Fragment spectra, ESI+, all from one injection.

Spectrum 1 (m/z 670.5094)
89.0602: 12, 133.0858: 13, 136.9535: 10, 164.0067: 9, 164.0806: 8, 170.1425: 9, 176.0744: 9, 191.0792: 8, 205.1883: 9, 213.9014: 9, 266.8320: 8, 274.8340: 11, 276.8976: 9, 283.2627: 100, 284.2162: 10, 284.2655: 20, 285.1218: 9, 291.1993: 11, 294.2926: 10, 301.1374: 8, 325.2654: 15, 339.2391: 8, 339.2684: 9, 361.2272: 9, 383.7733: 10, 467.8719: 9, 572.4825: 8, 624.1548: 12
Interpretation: Ion formula probably C34H72NO11+. The call may need more than this one scan. (p = 0.61). Elutes at 8.8 min.
Structure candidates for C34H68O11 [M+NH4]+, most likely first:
0.12 C=COCCOCCOCCOCCOCCOCCOCCOCCOCCOCCOCCCCCCCCCCCC
0.88 not listed
Assigned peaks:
m/z 89.0602 C4H9O2+
m/z 133.0858 C6H13O3+
m/z 283.2627 C18H35O2+
m/z 339.2684 C24H35O+
m/z 572.4825 C33H66NO6+ loss of CH6O5

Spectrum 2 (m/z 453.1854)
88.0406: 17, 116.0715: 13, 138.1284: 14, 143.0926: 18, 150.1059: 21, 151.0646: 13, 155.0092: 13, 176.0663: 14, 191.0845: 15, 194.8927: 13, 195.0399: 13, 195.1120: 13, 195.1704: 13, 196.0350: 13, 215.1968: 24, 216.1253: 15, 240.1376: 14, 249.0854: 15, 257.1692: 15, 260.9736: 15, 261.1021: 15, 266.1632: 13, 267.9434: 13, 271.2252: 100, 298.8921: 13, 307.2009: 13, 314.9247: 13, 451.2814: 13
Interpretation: Fragments with one fitting formula: 138.1284 C9H16N+, 116.0715 C5H10NO2+. Elutes at 5.7 min.

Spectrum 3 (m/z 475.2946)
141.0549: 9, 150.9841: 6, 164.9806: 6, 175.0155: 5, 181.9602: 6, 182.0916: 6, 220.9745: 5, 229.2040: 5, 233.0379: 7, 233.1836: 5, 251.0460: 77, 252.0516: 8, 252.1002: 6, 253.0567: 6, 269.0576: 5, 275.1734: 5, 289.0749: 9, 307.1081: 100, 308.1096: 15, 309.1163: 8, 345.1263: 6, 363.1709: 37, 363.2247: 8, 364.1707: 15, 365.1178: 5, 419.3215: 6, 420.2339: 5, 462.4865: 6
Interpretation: C28H44O4P+; most likely C28H43O4P as [M+H]+. No structure assigned. This scan alone may not settle the call. (p = 0.72). Elutes at 8.2 min.
Structure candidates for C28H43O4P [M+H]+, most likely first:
0.15 CC(C)(C)CC(C)(C)c1ccc(OP(=O)(O)Oc2ccc(C(C)(C)CC(C)(C)C)cc2)cc1
0.11 bis(4-tert-butylphenyl) 2-ethylhexyl phosphate, CCCCC(CC)COP(=O)(Oc1ccc(C(C)(C)C)cc1)Oc1ccc(C(C)(C)C)cc1
0.04 bis(2,4-ditert-butylphenyl) hydrogen phosphate, CC(C)(C)c1ccc(OP(=O)(O)Oc2ccc(C(C)(C)C)cc2C(C)(C)C)c(C(C)(C)C)c1
0.03 bis(4-octylphenyl) hydrogen phosphate, CCCCCCCCc1ccc(OP(=O)(O)Oc2ccc(CCCCCCCC)cc2)cc1
0.67 not listed
Assigned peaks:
m/z 175.0155 C6H8O4P+
m/z 251.0460 C12H12O4P+
m/z 307.1081 C16H20O4P+
m/z 363.1709 C20H28O4P+

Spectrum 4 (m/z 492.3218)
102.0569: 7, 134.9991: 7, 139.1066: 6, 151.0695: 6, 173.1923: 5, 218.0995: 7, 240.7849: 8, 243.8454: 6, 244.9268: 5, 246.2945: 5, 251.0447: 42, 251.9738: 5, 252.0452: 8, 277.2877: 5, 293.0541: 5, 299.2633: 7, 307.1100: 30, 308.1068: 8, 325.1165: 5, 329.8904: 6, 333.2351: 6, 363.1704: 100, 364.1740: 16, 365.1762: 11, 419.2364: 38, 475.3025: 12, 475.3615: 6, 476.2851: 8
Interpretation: Ion formula probably C30H42N3O3+. (p = 0.67). Elutes at 8.4 min.
Assigned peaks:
m/z 277.2877 C20H37+
m/z 363.1704 C22H23N2O3+
m/z 476.2851 C29H38N3O3+ loss of CH4

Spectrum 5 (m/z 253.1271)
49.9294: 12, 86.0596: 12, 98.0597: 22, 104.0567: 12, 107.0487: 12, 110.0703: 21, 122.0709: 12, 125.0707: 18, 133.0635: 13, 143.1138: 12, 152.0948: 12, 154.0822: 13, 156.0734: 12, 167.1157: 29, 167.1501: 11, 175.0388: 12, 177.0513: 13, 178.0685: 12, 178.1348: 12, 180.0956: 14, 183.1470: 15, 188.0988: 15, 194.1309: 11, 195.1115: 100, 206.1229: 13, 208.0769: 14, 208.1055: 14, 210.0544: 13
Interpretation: Losses from the precursor: CH3NO to 208.1055. Fragments with one fitting formula: 86.0596 C4H8NO+. Elutes at 2.0 min.

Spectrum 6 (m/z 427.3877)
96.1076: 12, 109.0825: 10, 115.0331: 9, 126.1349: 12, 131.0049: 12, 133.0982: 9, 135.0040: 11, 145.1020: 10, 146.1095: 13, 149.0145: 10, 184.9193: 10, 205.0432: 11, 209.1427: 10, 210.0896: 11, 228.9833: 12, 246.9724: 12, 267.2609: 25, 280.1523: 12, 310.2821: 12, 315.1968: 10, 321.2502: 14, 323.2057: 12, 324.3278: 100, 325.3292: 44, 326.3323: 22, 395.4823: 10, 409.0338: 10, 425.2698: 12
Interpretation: Ion formula C25H51N2O3+; adduct and structure open. This scan alone may not settle the call. Some main peaks are unassigned, so the spectrum may be mixed. Elutes at 7.4 min.

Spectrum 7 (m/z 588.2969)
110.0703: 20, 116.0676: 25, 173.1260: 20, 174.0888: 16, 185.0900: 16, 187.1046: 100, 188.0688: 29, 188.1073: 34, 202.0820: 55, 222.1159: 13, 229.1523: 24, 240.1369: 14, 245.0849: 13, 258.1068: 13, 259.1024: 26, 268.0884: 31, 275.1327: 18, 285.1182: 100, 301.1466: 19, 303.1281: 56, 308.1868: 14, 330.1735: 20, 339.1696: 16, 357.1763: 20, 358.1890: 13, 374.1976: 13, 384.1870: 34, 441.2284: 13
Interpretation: Ion formula probably C24H42N7O10+. This scan alone may not settle the call. (p = 0.73). Elutes at 2.5 min.
Assigned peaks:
m/z 110.0703 C5H8N3+
m/z 240.1369 C16H18NO+
m/z 268.0884 C6H14N5O7+
m/z 358.1890 C11H28N5O8+
m/z 441.2284 C15H33N6O9+

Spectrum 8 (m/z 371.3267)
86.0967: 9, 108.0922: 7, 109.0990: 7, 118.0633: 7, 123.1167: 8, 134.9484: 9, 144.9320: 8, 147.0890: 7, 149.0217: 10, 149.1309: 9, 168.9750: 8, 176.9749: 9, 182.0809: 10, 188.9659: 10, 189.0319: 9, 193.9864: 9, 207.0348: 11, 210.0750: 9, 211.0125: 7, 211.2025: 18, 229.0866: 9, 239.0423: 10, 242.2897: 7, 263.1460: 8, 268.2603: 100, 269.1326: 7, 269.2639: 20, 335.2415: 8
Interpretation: Ion formula C21H43N2O3+; adduct and structure open. Some main peaks are unassigned, so the spectrum may be mixed. Elutes at 6.0 min.

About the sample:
Study organism: Homo sapiens
MS platform: maXis
Preparation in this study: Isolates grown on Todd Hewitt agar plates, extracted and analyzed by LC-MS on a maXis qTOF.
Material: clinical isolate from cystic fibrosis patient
Medium: Todd Hewitt agar
Data set: CF Strains Todd Hewitt Agar
